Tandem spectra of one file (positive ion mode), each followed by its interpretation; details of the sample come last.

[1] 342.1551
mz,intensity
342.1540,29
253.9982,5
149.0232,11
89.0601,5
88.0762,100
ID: Ranked ion formulas (unconfirmed): C16H24NO7+ (score 0.55, explains 58%). Assuming C16H24NO7+: assigned ions: 149.0232 C8H5O3+, 89.0601 C4H9O2+. RT = 2.6 min

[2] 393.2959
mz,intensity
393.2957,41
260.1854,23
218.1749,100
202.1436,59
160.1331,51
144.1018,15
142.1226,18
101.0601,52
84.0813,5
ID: Ranked ion formulas (unconfirmed): C19H41N2O6+ (score 0.73, explains 100%). Assuming C19H41N2O6+: fragments: 260.1854 C13H26NO4+, 218.1749 C11H24NO3+, 202.1436 C10H20NO3+, 160.1331 C8H18NO2+, 144.1018 C7H14NO2+, 142.1226 C8H16NO+, 101.0601 C5H9O2+, 84.0813 C5H10N+. RT = 2.5 min

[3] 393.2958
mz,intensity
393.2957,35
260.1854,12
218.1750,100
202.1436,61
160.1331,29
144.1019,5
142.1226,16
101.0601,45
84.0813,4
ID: Ranked ion formulas (unconfirmed): C19H41N2O6+ (score 0.73, explains 100%). Assuming C19H41N2O6+: peaks explained: 260.1854 C13H26NO4+, 218.1750 C11H24NO3+, 202.1436 C10H20NO3+, 160.1331 C8H18NO2+, 144.1019 C7H14NO2+, 142.1226 C8H16NO+, 101.0601 C5H9O2+, 84.0813 C5H10N+. RT = 2.6 min

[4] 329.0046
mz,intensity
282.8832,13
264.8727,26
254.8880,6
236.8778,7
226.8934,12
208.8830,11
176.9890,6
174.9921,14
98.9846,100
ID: Likely inorganic or metal-containing ion. (p = 0.80). RT = 2.5 min

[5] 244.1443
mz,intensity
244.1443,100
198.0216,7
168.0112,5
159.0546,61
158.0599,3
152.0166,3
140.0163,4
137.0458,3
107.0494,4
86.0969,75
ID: Ion formula probably C14H18N3O+. (p = 0.66). RT = 2.4 min.
Assigned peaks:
  244.1443 C14H18N3O+ precursor
  159.0546 C9H7N2O+ loss of C5H11N
  158.0599 C10H8NO+ loss of C4H10N2
  107.0494 C7H7O+
  86.0969 C5H12N+

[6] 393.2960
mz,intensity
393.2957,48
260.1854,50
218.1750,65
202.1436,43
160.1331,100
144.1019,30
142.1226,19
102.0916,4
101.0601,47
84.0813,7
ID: Ranked ion formulas (unconfirmed): C19H41N2O6+ (score 0.73, explains 100%). Assuming C19H41N2O6+: fragment formulas: 260.1854 C13H26NO4+, 218.1750 C11H24NO3+, 202.1436 C10H20NO3+, 160.1331 C8H18NO2+, 144.1019 C7H14NO2+, 142.1226 C8H16NO+, 102.0916 C5H12NO+, 101.0601 C5H9O2+, 84.0813 C5H10N+. RT = 2.5 min

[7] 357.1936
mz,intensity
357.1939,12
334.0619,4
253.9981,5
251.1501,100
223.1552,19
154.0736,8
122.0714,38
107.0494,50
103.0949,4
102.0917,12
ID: Ranked ion formulas (unconfirmed): C19H25N4O3+ (score 0.09, explains 83%). RT = 2.7 min

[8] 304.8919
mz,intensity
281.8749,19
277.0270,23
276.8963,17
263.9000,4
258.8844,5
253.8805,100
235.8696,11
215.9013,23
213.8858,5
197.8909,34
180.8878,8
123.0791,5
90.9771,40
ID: Likely inorganic or metal-containing ion. (p = 0.80). RT = 2.6 min

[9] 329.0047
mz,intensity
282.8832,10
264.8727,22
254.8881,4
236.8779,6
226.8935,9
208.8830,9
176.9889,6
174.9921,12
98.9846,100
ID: Likely inorganic or metal-containing ion. (p = 0.80). RT = 2.6 min

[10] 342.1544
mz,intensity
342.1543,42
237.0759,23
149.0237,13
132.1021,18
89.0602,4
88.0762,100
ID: Ranked ion formulas (unconfirmed): C16H24NO7+ (score 0.76, explains 77%). Assuming C16H24NO7+: peaks explained: 237.0759 C12H13O5+, 149.0237 C8H5O3+, 89.0602 C4H9O2+. RT = 2.4 min

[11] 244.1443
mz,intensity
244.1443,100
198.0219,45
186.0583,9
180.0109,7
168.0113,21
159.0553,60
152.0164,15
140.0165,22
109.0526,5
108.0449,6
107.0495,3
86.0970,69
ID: Ion formula probably C14H18N3O+. (p = 0.66). RT = 2.5 min.
Assigned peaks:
  244.1443 C14H18N3O+ precursor
  159.0553 C9H7N2O+ loss of C5H11N
  108.0449 C6H6NO+
  107.0495 C7H7O+
  86.0970 C5H12N+

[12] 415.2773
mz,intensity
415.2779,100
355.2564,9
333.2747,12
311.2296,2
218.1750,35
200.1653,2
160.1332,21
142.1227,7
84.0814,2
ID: Ion formula probably C19H40N2NaO6+. (p = 0.50). RT = 2.6 min.
Assigned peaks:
  415.2779 C19H40N2NaO6+ precursor
  355.2564 C17H36N2NaO4+ loss of C2H4O2
  333.2747 C17H37N2O4+ loss of C2H3NaO2
  311.2296 C15H32N2NaO3+
  218.1750 C11H24NO3+
  200.1653 C11H22NO2+
  160.1332 C8H18NO2+
  142.1227 C8H16NO+
  84.0814 C5H10N+

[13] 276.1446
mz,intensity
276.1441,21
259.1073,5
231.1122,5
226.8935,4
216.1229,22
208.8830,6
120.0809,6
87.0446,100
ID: [M+H]+ of C12H21NO6, probably 2-[bis(2-acetyloxyethyl)amino]ethyl acetate, CC(=O)OCCN(CCOC(C)=O)CCOC(C)=O. Likely class: Carboxylic acids and derivatives. (p = 0.74). RT = 2.5 min.
Assigned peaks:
  276.1441 C12H22NO6+ precursor
  216.1229 C10H18NO4+ (piece *CCN(CCOC(C)=O)CCOC(C)=O)
  120.0809 C8H10N+
  87.0446 C4H7O2+ (piece *CCOC(C)=O)
Ranked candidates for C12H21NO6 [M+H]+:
  2-[bis(2-acetyloxyethyl)amino]ethyl acetate, CC(=O)OCCN(CCOC(C)=O)CCOC(C)=O 0.74
  other 0.26

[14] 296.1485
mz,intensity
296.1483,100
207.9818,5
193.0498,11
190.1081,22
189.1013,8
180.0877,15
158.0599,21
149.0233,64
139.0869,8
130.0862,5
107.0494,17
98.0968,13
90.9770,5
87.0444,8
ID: Ion formula probably C15H22NO5+. (p = 0.53). RT = 2.7 min.
Assigned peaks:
  296.1483 C15H22NO5+ precursor
  193.0498 C10H9O4+
  190.1081 C8H16NO4+
  180.0877 C6H14NO5+
  158.0599 C10H8NO+
  149.0233 C8H5O3+
  130.0862 C6H12NO2+
  107.0494 C7H7O+
  98.0968 C6H12N+
  87.0444 C4H7O2+

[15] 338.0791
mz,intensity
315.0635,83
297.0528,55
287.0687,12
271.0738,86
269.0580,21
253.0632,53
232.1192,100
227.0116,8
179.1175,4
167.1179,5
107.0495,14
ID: Reads as iron adduct ion (FeC13H20N3O4+). A better scan would help confirm this. (p = 0.64). RT = 2.6 min

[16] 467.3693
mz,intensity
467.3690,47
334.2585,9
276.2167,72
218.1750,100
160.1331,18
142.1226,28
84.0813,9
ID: Ion formula probably C23H51N2O7+. (p = 0.66). RT = 2.7 min.
Assigned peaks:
  467.3690 C23H51N2O7+ precursor
  334.2585 C17H36NO5+
  276.2167 C14H30NO4+
  218.1750 C11H24NO3+
  160.1331 C8H18NO2+
  142.1226 C8H16NO+
  84.0813 C5H10N+

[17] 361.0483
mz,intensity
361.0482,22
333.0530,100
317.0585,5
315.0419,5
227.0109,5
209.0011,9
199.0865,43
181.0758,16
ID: Losses from the precursor: CO to 333.0530. Ranked ion formulas (unconfirmed): C16H13N2O6S+ (score 0.87, explains 88%). If right, neutral C16H12N2O6S, [M+H]+. Assuming C16H13N2O6S+: fragments: 333.0530 C15H13N2O5S+, 317.0585 C15H13N2O4S+, 315.0419 C15H11N2O4S+, 209.0011 C8H5N2O3S+, 199.0865 C12H11N2O+, 181.0758 C12H9N2+. RT = 2.7 min

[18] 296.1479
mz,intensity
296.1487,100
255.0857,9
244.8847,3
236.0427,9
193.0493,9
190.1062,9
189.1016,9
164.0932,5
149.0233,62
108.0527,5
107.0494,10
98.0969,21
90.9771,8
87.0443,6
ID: Fragments with one fitting formula: 98.0969 C6H12N+, 87.0443 C4H7O2+. Ranked ion formulas (unconfirmed): C15H22NO5+ (score 0.15, explains 43%). RT = 2.6 min

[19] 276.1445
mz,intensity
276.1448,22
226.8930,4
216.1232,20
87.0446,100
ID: [M+H]+ of C12H21NO6, probably 2-[bis(2-acetyloxyethyl)amino]ethyl acetate, CC(=O)OCCN(CCOC(C)=O)CCOC(C)=O. Likely class: Carboxylic acids and derivatives. (p = 0.75). RT = 2.6 min.
Assigned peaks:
  276.1448 C12H22NO6+ precursor
  216.1232 C10H18NO4+ (piece *CCN(CCOC(C)=O)CCOC(C)=O)
  87.0446 C4H7O2+ (piece *CCOC(C)=O)
Ranked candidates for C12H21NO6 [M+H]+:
  2-[bis(2-acetyloxyethyl)amino]ethyl acetate, CC(=O)OCCN(CCOC(C)=O)CCOC(C)=O 0.75
  other 0.25

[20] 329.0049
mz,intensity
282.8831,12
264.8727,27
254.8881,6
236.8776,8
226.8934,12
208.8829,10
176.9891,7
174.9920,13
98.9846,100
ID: Likely inorganic or metal-containing ion. (p = 0.80). RT = 2.4 min

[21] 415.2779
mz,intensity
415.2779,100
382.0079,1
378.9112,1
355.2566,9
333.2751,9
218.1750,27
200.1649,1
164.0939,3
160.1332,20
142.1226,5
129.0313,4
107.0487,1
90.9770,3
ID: Ion formula probably C19H40N2NaO6+. (p = 0.50). RT = 2.6 min.
Assigned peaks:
  415.2779 C19H40N2NaO6+ precursor
  355.2566 C17H36N2NaO4+ loss of C2H4O2
  333.2751 C17H37N2O4+ loss of C2H3NaO2
  218.1750 C11H24NO3+
  200.1649 C11H22NO2+
  164.0939 C9H12N2O+•
  160.1332 C8H18NO2+
  142.1226 C8H16NO+
  107.0487 C7H7O+

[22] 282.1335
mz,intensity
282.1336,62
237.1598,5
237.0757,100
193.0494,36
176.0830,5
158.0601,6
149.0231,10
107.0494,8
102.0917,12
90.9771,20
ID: Ion formula probably C14H20NO5+. (p = 0.50). RT = 2.5 min.
Assigned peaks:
  282.1336 C14H20NO5+ precursor
  237.0757 C12H13O5+ loss of C2H7N
  193.0494 C10H9O4+ loss of C4H11NO
  149.0231 C8H5O3+
  107.0494 C7H7O+
  102.0917 C5H12NO+

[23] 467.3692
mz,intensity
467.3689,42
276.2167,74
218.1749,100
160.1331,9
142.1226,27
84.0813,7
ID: Ion formula probably C23H51N2O7+. (p = 0.66). RT = 2.5 min.
Assigned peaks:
  467.3689 C23H51N2O7+ precursor
  276.2167 C14H30NO4+
  218.1749 C11H24NO3+
  160.1331 C8H18NO2+
  142.1226 C8H16NO+
  84.0813 C5H10N+

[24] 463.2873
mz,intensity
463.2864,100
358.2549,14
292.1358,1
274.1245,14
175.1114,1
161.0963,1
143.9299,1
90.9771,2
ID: Composition C21H44NaO9+; not identified further. This ion alone may not settle the call. RT = 2.5 min

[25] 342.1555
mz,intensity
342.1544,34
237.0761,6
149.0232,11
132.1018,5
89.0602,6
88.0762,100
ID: Ranked ion formulas (unconfirmed): C16H24NO7+ (score 0.71, explains 77%). Assuming C16H24NO7+: assigned ions: 237.0761 C12H13O5+, 149.0232 C8H5O3+, 89.0602 C4H9O2+. RT = 2.5 min

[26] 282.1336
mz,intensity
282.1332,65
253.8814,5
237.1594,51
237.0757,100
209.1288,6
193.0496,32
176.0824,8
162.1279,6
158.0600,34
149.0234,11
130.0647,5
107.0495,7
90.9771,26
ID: Composition C14H20NO5+; not identified further. A better scan would help confirm this. (p = 0.96). RT = 2.4 min.
Assigned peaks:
  282.1332 C14H20NO5+ precursor
  237.0757 C12H13O5+ loss of C2H7N
  193.0496 C10H9O4+ loss of C4H11NO
  162.1279 C11H16N+
  149.0234 C8H5O3+
  130.0647 C9H8N+
  107.0495 C7H7O+

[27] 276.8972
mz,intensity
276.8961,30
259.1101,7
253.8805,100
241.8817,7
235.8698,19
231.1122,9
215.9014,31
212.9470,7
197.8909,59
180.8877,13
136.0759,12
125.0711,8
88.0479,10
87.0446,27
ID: Likely inorganic or metal-containing ion. (p = 0.80). RT = 2.6 min

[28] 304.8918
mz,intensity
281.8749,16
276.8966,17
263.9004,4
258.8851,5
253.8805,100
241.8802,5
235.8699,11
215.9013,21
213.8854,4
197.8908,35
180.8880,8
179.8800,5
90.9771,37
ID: Likely inorganic or metal-containing ion. (p = 0.80). RT = 2.5 min

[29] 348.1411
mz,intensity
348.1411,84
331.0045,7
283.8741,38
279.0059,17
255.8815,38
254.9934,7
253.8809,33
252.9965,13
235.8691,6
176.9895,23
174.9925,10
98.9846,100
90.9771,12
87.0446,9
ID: Ion formula probably C16H23NNaO6+. This ion alone may not settle the call. RT = 2.6 min

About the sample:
The study covers: Streptomyces, Micromonospora, Actinomadura, Verrucosispora
Instrument: Q Exactive
Strain: PTE-003
Time: 7 days
Medium: medium A1
Extract: ethyl acetate
Material: bacterial culture crude extract
Method: Q Exactive, C18, positive mode
Data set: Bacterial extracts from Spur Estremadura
